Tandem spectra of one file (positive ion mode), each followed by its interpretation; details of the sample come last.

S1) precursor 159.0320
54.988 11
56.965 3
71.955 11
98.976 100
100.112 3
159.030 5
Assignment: Reads as inorganic or metal-containing ion. Confidence 0.80. Retention 8 s.

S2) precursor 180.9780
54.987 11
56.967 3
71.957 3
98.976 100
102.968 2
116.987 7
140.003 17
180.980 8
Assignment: Reads as inorganic or metal-containing ion. Confidence 0.80. Retention 8 s.

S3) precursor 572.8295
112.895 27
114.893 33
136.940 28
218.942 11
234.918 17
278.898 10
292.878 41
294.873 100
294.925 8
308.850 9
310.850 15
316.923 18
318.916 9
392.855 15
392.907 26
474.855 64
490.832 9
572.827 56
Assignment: Reads as inorganic or metal-containing ion. Confidence 0.80. Retention 24 s.

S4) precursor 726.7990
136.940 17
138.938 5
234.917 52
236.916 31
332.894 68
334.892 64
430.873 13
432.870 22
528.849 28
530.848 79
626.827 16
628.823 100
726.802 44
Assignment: Likely salt cluster ion: C7H13O22P2Na6K2+. Confidence 0.54. Retention 25 s.

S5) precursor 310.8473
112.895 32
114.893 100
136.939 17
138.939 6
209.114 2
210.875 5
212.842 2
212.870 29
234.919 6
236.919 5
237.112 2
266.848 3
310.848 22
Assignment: Reads as inorganic or metal-containing ion. Confidence 0.80. Retention 27 s.

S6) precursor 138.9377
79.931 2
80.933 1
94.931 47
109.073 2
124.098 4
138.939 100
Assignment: Tentative composition C4HClNaS+. Retention 29 s.

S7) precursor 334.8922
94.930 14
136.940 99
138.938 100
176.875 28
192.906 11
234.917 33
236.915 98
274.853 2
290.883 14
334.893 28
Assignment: Reads as inorganic or metal-containing ion. Confidence 0.80. Retention 30 s.

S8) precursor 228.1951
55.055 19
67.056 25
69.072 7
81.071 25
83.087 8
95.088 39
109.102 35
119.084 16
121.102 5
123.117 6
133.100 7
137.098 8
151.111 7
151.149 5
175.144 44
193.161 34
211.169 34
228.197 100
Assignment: Composition C13H26NO2+; not identified further. Retention 34 s.

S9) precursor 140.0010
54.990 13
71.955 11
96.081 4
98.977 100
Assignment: Reads as inorganic or metal-containing ion. Confidence 0.80. Retention 55 s.

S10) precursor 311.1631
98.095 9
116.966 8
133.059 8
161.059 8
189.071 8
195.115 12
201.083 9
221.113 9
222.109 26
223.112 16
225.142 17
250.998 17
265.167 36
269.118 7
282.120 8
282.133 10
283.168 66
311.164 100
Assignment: Tentative composition C20H23O3+. Retention 55 s.

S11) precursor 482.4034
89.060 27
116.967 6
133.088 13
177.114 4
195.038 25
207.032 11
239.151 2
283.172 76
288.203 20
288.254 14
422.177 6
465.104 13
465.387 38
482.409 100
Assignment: Tentative composition C25H56NO7+. This spectrum alone may not be enough to confirm it. Retention 56 s.

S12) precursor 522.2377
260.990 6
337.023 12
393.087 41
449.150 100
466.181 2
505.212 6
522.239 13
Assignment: Ranked ion formulas (unconfirmed): C23H40NO10S+ 0.65. The first would be C23H36O10S as [M+NH4]+. If C23H40NO10S+: assigned ions: 505.212 C23H37O10S+, 449.150 C19H29O10S+, 393.087 C15H21O10S+, 337.023 C11H13O10S+, 260.990 C5H9O10S+. Retention 57 s.

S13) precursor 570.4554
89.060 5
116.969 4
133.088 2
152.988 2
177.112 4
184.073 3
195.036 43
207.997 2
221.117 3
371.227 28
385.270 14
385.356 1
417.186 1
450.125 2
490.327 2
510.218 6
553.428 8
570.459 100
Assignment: Mass differences fit NH3 to 553.428. Low-mass fragments fit 89.060 C4H9O2+. Retention 61 s.

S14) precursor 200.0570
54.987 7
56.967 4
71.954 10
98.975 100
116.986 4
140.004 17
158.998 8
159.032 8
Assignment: Likely calcium adduct ion: CaC5H15NO3Na+. Confidence 0.61. Retention 63 s.

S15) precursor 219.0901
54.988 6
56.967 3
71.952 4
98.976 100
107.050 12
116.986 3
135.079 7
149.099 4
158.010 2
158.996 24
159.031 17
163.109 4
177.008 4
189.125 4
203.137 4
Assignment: Reads as metal adduct ion. Confidence 0.71. Retention 65 s.

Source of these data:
Sample origin: Homo sapiens
Sample metadata: method: positive mode QTOF; material: cultured liver cells; strain: Huh-7
Data set: Metabolomics Workbench ST000665 - GNPS - Nonalcoholic fatty liver disease (NAFLD) Studies
Repository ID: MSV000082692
